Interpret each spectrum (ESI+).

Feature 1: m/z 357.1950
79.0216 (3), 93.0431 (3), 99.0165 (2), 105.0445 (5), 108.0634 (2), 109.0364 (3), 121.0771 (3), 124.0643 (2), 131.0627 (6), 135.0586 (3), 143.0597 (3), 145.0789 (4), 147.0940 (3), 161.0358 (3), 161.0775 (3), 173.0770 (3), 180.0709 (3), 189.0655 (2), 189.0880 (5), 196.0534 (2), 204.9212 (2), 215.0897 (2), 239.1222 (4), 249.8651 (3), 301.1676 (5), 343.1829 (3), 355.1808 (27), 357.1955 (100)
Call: By mass alone: 105.0445 C6H5N2+. It comes off at 2.2 min.

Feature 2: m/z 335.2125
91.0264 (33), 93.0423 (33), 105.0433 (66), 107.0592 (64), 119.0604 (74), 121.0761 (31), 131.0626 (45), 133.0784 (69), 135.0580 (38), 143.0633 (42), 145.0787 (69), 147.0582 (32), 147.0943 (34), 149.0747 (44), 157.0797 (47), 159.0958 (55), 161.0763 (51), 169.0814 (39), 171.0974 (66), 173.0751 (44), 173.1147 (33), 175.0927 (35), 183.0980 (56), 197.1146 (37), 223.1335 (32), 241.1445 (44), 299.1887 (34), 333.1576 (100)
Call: By mass alone: 119.0604 C7H7N2+. It comes off at 2.2 min.

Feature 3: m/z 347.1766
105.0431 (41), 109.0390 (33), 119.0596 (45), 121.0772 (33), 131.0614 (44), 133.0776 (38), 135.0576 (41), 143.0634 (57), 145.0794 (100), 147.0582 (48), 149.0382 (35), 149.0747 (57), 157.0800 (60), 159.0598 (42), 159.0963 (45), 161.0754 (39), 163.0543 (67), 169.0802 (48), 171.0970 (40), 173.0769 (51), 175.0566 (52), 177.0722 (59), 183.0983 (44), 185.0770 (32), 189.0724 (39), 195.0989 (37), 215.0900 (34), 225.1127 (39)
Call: Unassigned. It comes off at 2.2 min.

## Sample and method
Source: Sarcophyton glaucum
MS platform: maXis
Genotype: clade D
Latitude and longitude as deposited: 7.70 N, 134.56 E
Extract: dichloromethane-methanol (1:1)
Method: C18 reverse phase, ESI positive, maXis
Material: soft coral tissue, dried
Project: Sarcophyton coral samples from Palau
